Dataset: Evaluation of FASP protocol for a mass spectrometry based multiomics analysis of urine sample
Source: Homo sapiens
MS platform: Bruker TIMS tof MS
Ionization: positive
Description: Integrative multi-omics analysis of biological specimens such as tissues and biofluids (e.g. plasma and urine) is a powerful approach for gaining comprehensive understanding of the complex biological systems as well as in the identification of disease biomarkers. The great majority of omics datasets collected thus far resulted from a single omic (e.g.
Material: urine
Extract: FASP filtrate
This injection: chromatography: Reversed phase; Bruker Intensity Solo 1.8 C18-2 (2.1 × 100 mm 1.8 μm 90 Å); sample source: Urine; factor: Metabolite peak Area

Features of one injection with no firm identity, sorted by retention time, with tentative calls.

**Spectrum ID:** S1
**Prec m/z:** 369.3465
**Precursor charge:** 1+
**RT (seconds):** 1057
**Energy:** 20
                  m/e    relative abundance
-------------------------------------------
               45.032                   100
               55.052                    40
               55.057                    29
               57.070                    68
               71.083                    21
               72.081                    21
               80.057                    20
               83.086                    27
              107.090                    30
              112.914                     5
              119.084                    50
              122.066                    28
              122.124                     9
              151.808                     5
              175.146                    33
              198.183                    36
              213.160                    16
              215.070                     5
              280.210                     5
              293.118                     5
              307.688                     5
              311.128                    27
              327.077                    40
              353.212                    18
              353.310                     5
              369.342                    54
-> Formula candidates: C22H45N2O2+ (score 0.45, explains 54%). Low-mass fragments fit 83.086 C6H11+, 72.081 C4H10N+, 57.070 C4H9+, 55.052 C4H7+, 45.032 C2H5O+.

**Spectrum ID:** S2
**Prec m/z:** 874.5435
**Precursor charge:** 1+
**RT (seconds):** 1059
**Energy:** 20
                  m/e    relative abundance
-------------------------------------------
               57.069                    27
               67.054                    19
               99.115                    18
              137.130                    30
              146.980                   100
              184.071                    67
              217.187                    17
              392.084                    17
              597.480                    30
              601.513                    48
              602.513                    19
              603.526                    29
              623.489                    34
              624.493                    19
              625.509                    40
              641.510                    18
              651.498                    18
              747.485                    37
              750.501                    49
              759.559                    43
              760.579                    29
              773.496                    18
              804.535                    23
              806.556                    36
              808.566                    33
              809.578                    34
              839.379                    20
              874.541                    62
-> Low-mass fragments fit 99.115 C7H15+, 57.069 C4H9+.

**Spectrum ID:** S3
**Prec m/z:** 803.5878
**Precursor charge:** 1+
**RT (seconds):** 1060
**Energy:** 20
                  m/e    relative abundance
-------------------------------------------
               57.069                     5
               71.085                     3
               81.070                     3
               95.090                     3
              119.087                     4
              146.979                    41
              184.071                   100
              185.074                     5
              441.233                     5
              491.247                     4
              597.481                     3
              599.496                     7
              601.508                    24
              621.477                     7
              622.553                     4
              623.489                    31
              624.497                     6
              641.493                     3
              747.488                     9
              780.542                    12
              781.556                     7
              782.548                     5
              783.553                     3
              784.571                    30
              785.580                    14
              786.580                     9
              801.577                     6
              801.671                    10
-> Likely the lipid PC 36:2;O (C44H84NO9P, [M+H]+). The selected precursor is its M+1 isotope peak. The spectrum may be mixed.

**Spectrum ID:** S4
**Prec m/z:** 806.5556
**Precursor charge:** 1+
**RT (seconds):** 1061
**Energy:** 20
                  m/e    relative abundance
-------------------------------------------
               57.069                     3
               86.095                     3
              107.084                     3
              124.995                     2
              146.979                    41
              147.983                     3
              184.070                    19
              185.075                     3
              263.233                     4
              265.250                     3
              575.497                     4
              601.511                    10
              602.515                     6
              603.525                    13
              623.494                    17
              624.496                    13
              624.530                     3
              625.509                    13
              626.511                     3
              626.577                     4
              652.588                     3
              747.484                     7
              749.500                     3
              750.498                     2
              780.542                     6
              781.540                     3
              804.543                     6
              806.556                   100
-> Neutral losses: C3H9N to 747.484. Low-mass fragments fit 86.095 C5H12N+, 57.069 C4H9+.

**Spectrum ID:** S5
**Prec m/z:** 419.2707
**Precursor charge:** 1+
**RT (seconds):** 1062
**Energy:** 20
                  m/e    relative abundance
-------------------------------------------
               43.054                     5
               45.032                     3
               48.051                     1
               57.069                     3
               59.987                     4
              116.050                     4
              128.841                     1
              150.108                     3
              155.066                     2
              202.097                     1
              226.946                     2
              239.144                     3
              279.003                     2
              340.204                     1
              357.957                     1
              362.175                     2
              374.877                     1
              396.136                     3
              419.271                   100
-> Low-mass fragments fit 57.069 C4H9+, 45.032 C2H5O+, 43.054 C3H7+.

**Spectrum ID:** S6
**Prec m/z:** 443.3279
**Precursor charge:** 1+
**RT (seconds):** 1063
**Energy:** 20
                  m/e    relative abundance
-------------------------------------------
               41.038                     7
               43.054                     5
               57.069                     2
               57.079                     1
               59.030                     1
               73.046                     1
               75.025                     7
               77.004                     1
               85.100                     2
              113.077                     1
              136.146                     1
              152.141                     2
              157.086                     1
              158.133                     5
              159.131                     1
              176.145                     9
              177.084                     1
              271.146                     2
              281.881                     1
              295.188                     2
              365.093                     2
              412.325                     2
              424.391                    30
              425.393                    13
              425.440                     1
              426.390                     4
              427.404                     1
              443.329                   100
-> Low-mass fragments fit 85.100 C6H13+, 57.069 C4H9+, 43.054 C3H7+, 41.038 C3H5+.

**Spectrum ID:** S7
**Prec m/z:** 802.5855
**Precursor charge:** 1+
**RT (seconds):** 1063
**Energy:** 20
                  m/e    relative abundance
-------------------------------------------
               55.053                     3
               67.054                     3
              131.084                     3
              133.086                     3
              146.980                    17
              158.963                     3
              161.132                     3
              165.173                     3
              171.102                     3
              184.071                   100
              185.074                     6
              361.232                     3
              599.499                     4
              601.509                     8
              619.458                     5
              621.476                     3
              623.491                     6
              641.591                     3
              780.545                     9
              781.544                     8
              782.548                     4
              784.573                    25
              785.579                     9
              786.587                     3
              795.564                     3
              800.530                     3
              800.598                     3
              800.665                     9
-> C44H85NO9P+; most likely C44H84NO9P as [M+H]+. No structure assigned. Class: Glycerophospholipids.
Assigned peaks: 184.071 = C5H15NO4P+ | 601.509 = C39H69O4+ | 784.573 = C44H83NO8P+ (loss of H2O)

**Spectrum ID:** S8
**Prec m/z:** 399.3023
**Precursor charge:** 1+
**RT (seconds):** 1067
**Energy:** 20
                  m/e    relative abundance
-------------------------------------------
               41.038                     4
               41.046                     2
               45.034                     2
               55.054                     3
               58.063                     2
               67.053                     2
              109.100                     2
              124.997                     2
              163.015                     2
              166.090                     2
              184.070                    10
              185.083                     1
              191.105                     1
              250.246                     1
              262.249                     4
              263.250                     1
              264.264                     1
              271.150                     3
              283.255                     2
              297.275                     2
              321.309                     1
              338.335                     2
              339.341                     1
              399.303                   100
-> Low-mass fragments fit 58.063 C3H8N+, 55.054 C4H7+, 45.034 C2H5O+, 41.038 C3H5+.

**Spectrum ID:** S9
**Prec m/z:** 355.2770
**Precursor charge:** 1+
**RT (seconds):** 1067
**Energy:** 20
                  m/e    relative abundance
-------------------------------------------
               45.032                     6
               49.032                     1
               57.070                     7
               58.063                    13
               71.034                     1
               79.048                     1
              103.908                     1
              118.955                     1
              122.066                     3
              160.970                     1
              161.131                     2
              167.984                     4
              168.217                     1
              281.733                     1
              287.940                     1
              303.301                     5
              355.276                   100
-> Low-mass fragments fit 58.063 C3H8N+, 57.070 C4H9+, 45.032 C2H5O+.

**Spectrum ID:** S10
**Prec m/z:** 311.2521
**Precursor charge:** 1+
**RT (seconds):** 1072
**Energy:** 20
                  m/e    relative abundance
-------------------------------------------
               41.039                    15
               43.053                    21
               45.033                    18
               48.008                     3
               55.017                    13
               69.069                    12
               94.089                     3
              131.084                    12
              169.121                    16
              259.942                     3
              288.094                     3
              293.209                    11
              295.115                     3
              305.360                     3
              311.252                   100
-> Low-mass fragments fit 69.069 C5H9+, 55.017 C3H3O+, 45.033 C2H5O+, 43.053 C3H7+, 41.039 C3H5+.

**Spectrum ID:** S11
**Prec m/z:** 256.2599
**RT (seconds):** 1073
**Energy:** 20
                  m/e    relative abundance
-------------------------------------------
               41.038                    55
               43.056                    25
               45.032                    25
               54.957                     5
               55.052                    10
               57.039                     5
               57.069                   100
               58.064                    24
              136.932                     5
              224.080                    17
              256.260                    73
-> Ion formula probably C16H34NO+. This scan alone may not settle the call.
Assigned peaks: 41.038 = C3H5+ | 43.056 = C3H7+ | 45.032 = C2H5O+ | 55.052 = C4H7+ | 57.069 = C4H9+ | 58.064 = C3H8N+ | 256.260 = precursor
Chance of each structure for C16H33NO [M+H]+: 0.21 Palmitamide, CCCCCCCCCCCCCCCC(N)=O | 0.79 not listed

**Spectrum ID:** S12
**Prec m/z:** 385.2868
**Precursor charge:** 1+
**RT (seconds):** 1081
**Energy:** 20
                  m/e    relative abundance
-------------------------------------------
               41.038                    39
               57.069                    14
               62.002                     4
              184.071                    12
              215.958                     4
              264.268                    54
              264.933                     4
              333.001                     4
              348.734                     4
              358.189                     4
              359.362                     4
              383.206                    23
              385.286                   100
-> Low-mass fragments fit 57.069 C4H9+, 41.038 C3H5+.

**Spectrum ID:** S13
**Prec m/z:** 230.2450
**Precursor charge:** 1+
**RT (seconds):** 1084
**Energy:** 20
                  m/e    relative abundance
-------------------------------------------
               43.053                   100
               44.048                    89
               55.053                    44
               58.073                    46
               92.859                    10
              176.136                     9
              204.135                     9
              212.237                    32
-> C14H32NO+; most likely C14H31NO as [M+H]+. No structure assigned. This scan alone may not settle the call.
Assigned peaks: 43.053 = C3H7+ | 44.048 = C2H6N+ | 55.053 = C4H7+ | 212.237 = C14H30N+ (loss of H2O)

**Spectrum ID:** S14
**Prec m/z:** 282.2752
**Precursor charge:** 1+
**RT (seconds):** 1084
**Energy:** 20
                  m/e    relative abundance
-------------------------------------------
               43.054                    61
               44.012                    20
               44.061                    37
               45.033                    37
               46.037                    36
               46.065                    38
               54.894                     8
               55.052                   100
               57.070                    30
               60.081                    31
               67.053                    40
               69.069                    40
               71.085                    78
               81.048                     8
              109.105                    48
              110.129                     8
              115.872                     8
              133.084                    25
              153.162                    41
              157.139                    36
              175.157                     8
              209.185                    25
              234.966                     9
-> C18H36NO+; most likely C18H35NO as [M+H]+. No structure assigned. This scan alone may not settle the call.
Assigned peaks: 43.054 = C3H7+ | 44.012 = CH2NO+ | 45.033 = C2H5O+ | 46.065 = C2H8N+ | 55.052 = C4H7+ | 57.070 = C4H9+ | 60.081 = C3H10N+ | 67.053 = C5H7+ | 69.069 = C5H9+ | 71.085 = C5H11+ | 153.162 = C11H21+

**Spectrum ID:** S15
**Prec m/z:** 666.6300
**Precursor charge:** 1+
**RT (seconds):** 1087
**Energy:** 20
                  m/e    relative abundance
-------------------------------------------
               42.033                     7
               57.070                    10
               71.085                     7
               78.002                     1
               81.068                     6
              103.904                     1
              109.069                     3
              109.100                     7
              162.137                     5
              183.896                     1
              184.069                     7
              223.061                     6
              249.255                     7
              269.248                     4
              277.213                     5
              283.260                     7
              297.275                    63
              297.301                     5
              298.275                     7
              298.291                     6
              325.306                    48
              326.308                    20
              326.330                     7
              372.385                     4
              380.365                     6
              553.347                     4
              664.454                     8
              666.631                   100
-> Ion formula probably C42H84NO4+. This scan alone may not settle the call.
Assigned peaks: 57.070 = C4H9+ | 71.085 = C5H11+ | 81.068 = C6H9+ | 109.100 = C8H13+ | 249.255 = C18H33+ | 269.248 = C17H33O2+ | 277.213 = C18H29O2+ | 283.260 = C18H35O2+ | 297.275 = C19H37O2+ | 325.306 = C21H41O2+ | 372.385 = C23H50NO2+ | 666.631 = precursor

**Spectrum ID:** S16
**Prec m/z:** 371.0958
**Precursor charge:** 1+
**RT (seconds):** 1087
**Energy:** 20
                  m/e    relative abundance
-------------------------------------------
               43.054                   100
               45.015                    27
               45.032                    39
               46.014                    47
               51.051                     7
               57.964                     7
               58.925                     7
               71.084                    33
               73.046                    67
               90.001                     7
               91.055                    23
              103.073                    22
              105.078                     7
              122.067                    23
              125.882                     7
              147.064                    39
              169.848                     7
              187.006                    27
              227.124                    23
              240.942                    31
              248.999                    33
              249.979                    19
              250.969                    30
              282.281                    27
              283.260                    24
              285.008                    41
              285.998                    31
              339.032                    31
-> Low-mass fragments fit 71.084 C5H11+, 45.032 C2H5O+, 43.054 C3H7+.

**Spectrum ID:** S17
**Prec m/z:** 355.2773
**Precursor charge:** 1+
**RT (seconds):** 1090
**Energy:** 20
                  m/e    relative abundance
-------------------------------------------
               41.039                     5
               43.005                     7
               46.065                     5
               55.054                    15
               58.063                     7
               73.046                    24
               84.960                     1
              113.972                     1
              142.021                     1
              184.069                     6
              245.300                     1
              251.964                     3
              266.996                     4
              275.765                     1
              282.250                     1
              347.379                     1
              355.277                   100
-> Low-mass fragments fit 58.063 C3H8N+, 55.054 C4H7+, 46.065 C2H8N+, 41.039 C3H5+.

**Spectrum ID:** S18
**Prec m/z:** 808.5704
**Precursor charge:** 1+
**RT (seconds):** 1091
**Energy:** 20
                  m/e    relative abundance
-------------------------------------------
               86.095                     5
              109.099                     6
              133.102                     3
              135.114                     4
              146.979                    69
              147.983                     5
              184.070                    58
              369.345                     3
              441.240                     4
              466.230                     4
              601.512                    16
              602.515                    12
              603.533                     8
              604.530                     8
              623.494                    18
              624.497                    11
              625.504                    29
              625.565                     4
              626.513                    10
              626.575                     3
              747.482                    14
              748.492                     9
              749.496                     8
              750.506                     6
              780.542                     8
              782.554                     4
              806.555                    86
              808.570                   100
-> Ion formula probably C44H84NNaO8P+. This ion alone may not settle the call.

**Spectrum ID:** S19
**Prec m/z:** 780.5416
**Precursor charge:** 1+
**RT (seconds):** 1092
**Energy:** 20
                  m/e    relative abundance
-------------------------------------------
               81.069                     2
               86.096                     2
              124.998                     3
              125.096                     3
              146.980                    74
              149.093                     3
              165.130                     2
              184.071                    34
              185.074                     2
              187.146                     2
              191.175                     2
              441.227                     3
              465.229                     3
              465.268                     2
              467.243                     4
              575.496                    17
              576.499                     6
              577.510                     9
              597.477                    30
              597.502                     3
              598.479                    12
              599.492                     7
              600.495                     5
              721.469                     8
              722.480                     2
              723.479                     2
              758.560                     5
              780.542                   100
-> Tentatively the lipid PC 34:2 (C42H80NO8P, [M+Na]+).
Assigned peaks: 125.096 = C8H13O+ | 146.980 = C2H5NaO4P+ | 149.093 = C8H14NaO+ | 721.469 = C39H71NaO8P+ (loss of C3H9N) | 780.542 = precursor
